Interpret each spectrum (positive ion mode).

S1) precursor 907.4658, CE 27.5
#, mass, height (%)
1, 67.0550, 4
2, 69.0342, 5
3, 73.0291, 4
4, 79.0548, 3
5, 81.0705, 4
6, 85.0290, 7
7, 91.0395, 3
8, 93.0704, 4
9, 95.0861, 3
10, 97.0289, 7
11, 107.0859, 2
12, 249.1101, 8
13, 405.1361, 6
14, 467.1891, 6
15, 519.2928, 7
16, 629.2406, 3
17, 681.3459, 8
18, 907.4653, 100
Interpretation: Ion C45H72NaO17+, likely [M+Na]+ of C45H72O17; structure open. (p = 0.85).
Peaks:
- 67.0550: C5H7+
- 69.0342: C4H5O+
- 73.0291: C3H5O2+
- 79.0548: C6H7+
- 81.0705: C6H9+
- 85.0290: C4H5O2+
- 91.0395: C3H7O3+
- 93.0704: C7H9+
- 95.0861: C7H11+
- 97.0289: C5H5O2+
- 107.0859: C8H11+
- 249.1101: C12H18NaO4+
- 405.1361: C15H26NaO11+
- 467.1891: C21H32NaO10+
- 519.2928: C27H44NaO8+
- 629.2406: C27H42NaO15+
- 681.3459: C33H54NaO13+
- 907.4653: C45H72NaO17+ (precursor)

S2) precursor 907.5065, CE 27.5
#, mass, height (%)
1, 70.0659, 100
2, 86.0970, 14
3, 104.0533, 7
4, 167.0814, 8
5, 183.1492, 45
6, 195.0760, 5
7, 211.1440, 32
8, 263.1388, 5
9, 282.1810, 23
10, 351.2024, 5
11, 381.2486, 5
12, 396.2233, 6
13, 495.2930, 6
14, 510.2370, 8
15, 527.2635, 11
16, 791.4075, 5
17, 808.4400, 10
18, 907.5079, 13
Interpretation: Low-mass fragments fit 167.0814 C8H11N2O2+, 86.0970 C5H12N+. No formula scored well. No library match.

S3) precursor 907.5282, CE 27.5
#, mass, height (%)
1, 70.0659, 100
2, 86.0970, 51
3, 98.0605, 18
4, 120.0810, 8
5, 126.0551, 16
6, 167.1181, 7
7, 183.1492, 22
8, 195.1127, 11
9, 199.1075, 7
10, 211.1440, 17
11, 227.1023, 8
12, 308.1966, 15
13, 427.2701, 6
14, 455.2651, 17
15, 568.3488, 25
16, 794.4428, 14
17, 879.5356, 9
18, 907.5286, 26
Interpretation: Low-mass fragments fit 167.1181 C9H15N2O+, 126.0551 C6H8NO2+, 120.0810 C8H10N+, 98.0605 C5H8NO+, 86.0970 C5H12N+. No formula scored well. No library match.

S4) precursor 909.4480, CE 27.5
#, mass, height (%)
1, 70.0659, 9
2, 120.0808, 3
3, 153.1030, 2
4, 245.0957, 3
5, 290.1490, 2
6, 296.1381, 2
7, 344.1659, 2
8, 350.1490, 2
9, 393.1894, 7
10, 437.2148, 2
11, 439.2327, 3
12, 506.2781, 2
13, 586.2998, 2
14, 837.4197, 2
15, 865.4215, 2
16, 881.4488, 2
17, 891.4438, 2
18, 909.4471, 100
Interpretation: Tentative composition C46H62N8NaO10+. (p = 0.53).
Peaks:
- 70.0659: C4H8N+
- 120.0808: C8H10N+
- 153.1030: C8H13N2O+
- 296.1381: C15H19N3NaO2+
- 865.4215: C44H58N8NaO9+
- 909.4471: C46H62N8NaO10+ (precursor)

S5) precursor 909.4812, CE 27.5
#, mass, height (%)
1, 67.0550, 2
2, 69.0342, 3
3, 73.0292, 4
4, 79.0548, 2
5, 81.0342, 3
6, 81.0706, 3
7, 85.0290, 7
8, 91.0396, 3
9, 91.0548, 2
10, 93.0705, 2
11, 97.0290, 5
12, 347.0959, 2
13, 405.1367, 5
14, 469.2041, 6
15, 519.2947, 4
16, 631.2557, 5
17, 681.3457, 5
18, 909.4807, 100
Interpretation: Low-mass fragments fit 97.0290 C5H5O2+, 93.0705 C7H9+, 91.0548 C7H7+, 91.0396 C3H7O3+, 85.0290 C4H5O2+, 79.0548 C6H7+. No formula scored well. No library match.

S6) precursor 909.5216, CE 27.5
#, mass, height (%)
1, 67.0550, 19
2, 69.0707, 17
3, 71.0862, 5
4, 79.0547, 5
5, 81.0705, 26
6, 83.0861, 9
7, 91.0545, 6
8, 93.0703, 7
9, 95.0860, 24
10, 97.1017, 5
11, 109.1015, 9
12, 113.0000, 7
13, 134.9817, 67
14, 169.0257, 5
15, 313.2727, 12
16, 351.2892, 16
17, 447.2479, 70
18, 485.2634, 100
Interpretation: Low-mass fragments fit 109.1015 C8H13+, 97.1017 C7H13+, 95.0860 C7H11+, 93.0703 C7H9+, 91.0545 C7H7+, 83.0861 C6H11+, 81.0705 C6H9+. No formula scored well. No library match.

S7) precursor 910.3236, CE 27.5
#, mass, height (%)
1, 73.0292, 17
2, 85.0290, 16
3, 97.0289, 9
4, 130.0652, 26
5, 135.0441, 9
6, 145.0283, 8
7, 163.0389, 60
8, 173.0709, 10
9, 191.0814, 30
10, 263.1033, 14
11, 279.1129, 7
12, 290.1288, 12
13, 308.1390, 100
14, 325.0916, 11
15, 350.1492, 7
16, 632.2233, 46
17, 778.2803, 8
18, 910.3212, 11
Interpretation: Low-mass fragments fit 130.0652 C9H8N+, 97.0289 C5H5O2+, 85.0290 C4H5O2+. No formula scored well. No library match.

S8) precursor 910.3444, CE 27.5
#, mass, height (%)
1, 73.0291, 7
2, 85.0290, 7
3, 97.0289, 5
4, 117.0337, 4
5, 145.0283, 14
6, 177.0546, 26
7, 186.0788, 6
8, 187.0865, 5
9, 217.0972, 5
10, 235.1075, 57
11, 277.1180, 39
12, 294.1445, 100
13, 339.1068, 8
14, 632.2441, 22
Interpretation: Low-mass fragments fit 97.0289 C5H5O2+, 85.0290 C4H5O2+. No formula scored well. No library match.

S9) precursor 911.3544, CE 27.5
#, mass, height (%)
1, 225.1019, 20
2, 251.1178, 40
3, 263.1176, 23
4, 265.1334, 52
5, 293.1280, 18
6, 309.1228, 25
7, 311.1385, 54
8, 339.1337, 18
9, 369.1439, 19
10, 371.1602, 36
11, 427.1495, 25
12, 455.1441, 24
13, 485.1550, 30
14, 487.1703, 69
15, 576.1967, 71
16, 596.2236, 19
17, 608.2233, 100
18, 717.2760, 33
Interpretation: No formula scored well. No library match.

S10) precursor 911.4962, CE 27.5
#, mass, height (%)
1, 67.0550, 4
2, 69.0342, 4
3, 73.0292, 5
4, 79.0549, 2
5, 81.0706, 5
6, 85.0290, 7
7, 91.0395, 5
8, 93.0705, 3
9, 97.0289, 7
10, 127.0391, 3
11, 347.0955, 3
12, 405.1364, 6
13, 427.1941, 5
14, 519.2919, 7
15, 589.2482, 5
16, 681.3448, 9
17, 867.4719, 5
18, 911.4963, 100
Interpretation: Tentative composition C45H76NaO17+. (p = 0.65).
Peaks:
- 67.0550: C5H7+
- 69.0342: C4H5O+
- 73.0292: C3H5O2+
- 79.0549: C6H7+
- 81.0706: C6H9+
- 85.0290: C4H5O2+
- 91.0395: C3H7O3+
- 93.0705: C7H9+
- 97.0289: C5H5O2+
- 127.0391: C6H7O3+
- 347.0955: C12H20NaO10+
- 405.1364: C15H26NaO11+
- 427.1941: C19H32NaO9+
- 519.2919: C27H44NaO8+
- 681.3448: C33H54NaO13+
- 867.4719: C43H72NaO16+
- 911.4963: C45H76NaO17+ (precursor)

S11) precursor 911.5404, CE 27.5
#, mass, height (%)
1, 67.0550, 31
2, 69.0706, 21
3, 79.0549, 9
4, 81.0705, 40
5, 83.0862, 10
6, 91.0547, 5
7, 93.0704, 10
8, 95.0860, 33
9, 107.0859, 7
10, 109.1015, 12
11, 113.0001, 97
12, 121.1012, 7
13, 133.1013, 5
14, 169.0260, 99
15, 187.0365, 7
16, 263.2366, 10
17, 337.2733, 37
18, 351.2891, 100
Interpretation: Low-mass fragments fit 133.1013 C10H13+, 121.1012 C9H13+, 109.1015 C8H13+, 107.0859 C8H11+, 95.0860 C7H11+, 93.0704 C7H9+, 91.0547 C7H7+, 83.0862 C6H11+, 81.0705 C6H9+, 79.0549 C6H7+. No formula scored well. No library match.

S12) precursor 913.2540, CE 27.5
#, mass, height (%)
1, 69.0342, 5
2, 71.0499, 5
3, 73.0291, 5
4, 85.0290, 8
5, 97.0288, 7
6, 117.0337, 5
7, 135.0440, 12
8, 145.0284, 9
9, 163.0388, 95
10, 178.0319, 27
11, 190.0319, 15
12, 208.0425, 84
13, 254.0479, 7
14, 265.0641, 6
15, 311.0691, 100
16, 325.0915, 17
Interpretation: Low-mass fragments fit 97.0288 C5H5O2+, 85.0290 C4H5O2+. No formula scored well. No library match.

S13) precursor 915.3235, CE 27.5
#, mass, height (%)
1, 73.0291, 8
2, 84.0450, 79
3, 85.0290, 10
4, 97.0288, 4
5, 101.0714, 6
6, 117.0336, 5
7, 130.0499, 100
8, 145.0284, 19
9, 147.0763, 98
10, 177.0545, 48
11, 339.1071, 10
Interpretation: Low-mass fragments fit 147.0763 C5H11N2O3+, 130.0499 C5H8NO3+, 101.0714 C4H9N2O+, 85.0290 C4H5O2+, 84.0450 C4H6NO+. No formula scored well. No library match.

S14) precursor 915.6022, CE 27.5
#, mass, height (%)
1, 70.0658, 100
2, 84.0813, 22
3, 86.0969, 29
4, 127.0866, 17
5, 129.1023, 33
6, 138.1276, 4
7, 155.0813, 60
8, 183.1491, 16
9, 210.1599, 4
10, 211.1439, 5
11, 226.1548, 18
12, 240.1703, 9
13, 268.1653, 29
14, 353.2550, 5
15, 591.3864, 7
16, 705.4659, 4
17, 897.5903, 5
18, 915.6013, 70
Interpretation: Tentative composition C46H79N10O9+. (p = 0.58).
Peaks:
- 70.0658: C4H8N+
- 84.0813: C5H10N+
- 86.0969: C5H12N+
- 127.0866: C6H11N2O+
- 129.1023: C6H13N2O+
- 138.1276: C9H16N+
- 155.0813: C7H11N2O2+
- 183.1491: C10H19N2O+
- 210.1599: C11H20N3O+
- 211.1439: C11H19N2O2+
- 226.1548: C11H20N3O2+
- 240.1703: C12H22N3O2+
- 268.1653: C13H22N3O3+
- 591.3864: C30H51N6O6+
- 705.4659: C35H61N8O7+
- 897.5903: C46H77N10O8+
- 915.6013: C46H79N10O9+ (precursor)

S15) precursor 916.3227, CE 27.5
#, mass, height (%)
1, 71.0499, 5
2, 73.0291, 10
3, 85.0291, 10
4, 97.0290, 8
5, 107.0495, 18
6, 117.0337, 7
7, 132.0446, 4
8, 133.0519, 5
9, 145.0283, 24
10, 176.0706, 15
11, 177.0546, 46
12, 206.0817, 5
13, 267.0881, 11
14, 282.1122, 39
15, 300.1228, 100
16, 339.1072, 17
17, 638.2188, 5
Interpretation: Low-mass fragments fit 107.0495 C7H7O+, 97.0290 C5H5O2+, 85.0291 C4H5O2+. No formula scored well. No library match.

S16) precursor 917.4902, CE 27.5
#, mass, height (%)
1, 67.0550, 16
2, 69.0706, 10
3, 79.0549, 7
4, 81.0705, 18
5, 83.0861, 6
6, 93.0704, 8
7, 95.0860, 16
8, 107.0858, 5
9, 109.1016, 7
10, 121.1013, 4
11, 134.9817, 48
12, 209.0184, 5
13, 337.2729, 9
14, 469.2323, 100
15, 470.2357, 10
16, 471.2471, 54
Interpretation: Low-mass fragments fit 109.1016 C8H13+, 95.0860 C7H11+, 93.0704 C7H9+, 83.0861 C6H11+, 81.0705 C6H9+, 79.0549 C6H7+. No formula scored well. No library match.

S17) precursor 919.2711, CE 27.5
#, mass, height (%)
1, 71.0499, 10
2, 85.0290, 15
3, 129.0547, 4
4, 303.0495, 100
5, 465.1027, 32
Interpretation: Tentatively CC1OC(OCC2OC(OC3C(Oc4c(-c5ccc(O)c(O)c5)oc5cc(OC6OC(C)C(O)C(O)C6O)cc(O)c5c4=O)OC(CO)C(O)C3O)C(O)C(O)C2O)C(O)C(O)C1O or a related isomer (C39H50O25, [M+H]+). Likely class: Flavonoids. (p = 0.53).
Candidates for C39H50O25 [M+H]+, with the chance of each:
- CC1OC(OCC2OC(Oc3c(-c4ccc(O)c(O)c4)oc4cc(OC5OC(CO)C(O)C(O)C5O)cc(O)c4c3=O)C(OC3OC(C)C(O)C(O)C3O)C(O)C2O)C(O)C(O)C1O 0.24
- Quercetin 3-(glucosyl-(1->4)-rhamnoside) 7-rutinoside, CC1OC(OCC2OC(Oc3cc(O)c4c(=O)c(OC5OC(C)C(OC6OC(CO)C(O)C(O)C6O)C(O)C5O)c(-c5ccc(O)c(O)c5)oc4c3)C(O)C(O)C2O)C(O)C(O)C1O 0.14
- CC1OC(OCC2OC(OC3C(Oc4c(-c5ccc(O)c(O)c5)oc5cc(OC6OC(C)C(O)C(O)C6O)cc(O)c5c4=O)OC(CO)C(O)C3O)C(O)C(O)C2O)C(O)C(O)C1O 0.06
- not listed 0.56
Peaks:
- 71.0499: C4H7O+
- 85.0290: C4H5O2+
- 129.0547: C6H9O3+
- 303.0495: C15H11O7+
- 465.1027: C21H21O12+

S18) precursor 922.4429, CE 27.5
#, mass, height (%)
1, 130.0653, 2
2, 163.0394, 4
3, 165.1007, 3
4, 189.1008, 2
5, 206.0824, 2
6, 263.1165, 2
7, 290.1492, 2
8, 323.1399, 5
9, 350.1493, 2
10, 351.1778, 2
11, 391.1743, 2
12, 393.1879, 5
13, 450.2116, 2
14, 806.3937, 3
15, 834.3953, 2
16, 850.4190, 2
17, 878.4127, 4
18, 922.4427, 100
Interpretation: Low-mass fragments fit 130.0653 C9H8N+. No formula scored well. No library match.

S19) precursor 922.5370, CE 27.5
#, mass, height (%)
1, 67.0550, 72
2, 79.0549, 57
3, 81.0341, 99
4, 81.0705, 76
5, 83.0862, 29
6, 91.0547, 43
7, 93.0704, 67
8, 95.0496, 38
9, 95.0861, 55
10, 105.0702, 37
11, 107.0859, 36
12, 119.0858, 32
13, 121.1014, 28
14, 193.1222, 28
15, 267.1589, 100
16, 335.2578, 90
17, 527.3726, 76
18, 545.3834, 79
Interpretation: Low-mass fragments fit 121.1014 C9H13+, 119.0858 C9H11+, 107.0859 C8H11+, 105.0702 C8H9+, 95.0861 C7H11+, 95.0496 C6H7O+, 93.0704 C7H9+, 91.0547 C7H7+, 83.0862 C6H11+, 81.0705 C6H9+, 81.0341 C5H5O+. No formula scored well. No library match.

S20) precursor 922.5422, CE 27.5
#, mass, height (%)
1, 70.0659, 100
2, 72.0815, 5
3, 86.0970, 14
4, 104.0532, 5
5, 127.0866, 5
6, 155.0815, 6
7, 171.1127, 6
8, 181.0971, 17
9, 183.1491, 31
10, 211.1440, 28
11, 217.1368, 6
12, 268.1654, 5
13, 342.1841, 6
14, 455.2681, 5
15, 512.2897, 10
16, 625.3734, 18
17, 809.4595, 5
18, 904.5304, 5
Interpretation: Low-mass fragments fit 171.1127 C8H15N2O2+, 155.0815 C7H11N2O2+, 86.0970 C5H12N+. No formula scored well. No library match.

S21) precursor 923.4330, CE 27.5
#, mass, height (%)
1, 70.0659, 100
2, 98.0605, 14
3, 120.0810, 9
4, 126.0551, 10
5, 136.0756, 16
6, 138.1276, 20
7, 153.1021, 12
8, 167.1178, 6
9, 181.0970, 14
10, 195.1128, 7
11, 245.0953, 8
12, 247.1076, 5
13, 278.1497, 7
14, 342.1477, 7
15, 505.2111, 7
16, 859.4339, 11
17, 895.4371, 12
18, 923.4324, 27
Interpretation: Neutral losses: CO to 895.4371. Low-mass fragments fit 167.1178 C9H15N2O+, 153.1021 C8H13N2O+, 138.1276 C9H16N+, 136.0756 C8H10NO+, 126.0551 C6H8NO2+, 120.0810 C8H10N+, 98.0605 C5H8NO+. No formula scored well. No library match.

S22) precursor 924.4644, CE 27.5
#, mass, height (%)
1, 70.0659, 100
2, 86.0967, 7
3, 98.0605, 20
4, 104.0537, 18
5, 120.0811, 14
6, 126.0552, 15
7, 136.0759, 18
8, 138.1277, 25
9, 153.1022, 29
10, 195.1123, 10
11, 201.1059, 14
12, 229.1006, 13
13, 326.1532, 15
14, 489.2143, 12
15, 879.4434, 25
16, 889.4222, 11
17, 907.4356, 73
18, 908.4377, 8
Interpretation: Neutral losses: CH3NO to 879.4434. Low-mass fragments fit 153.1022 C8H13N2O+, 138.1277 C9H16N+, 136.0759 C8H10NO+, 126.0552 C6H8NO2+, 120.0811 C8H10N+, 98.0605 C5H8NO+, 86.0967 C5H12N+. No formula scored well. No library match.

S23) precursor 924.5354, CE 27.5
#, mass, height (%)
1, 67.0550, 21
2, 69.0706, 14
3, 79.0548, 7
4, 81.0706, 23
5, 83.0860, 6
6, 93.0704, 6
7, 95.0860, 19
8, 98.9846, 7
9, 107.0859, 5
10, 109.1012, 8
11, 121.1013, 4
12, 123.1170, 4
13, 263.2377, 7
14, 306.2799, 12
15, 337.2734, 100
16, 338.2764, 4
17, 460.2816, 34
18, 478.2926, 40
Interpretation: Low-mass fragments fit 109.1012 C8H13+, 95.0860 C7H11+, 93.0704 C7H9+, 83.0860 C6H11+, 79.0548 C6H7+. No formula scored well. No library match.

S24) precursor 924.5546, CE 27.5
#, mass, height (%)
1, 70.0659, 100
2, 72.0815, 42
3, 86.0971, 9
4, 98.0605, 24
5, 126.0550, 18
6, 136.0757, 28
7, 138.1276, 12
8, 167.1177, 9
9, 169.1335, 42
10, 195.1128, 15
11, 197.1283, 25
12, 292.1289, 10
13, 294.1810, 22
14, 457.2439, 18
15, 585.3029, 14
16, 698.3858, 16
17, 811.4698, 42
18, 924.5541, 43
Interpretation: Low-mass fragments fit 169.1335 C9H17N2O+, 167.1177 C9H15N2O+, 138.1276 C9H16N+, 136.0757 C8H10NO+, 126.0550 C6H8NO2+, 98.0605 C5H8NO+, 86.0971 C5H12N+. No formula scored well. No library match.

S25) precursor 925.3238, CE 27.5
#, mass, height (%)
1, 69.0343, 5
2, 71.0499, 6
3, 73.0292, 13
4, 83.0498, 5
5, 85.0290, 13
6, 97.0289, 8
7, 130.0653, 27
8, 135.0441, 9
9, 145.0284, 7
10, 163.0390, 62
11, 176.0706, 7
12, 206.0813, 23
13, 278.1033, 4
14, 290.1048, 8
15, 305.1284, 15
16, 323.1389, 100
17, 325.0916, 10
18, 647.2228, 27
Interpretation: Low-mass fragments fit 130.0653 C9H8N+, 97.0289 C5H5O2+, 85.0290 C4H5O2+. No formula scored well. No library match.

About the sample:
Source given for the study: Leonurus japonicus
Instrument: Q Exactive
Title: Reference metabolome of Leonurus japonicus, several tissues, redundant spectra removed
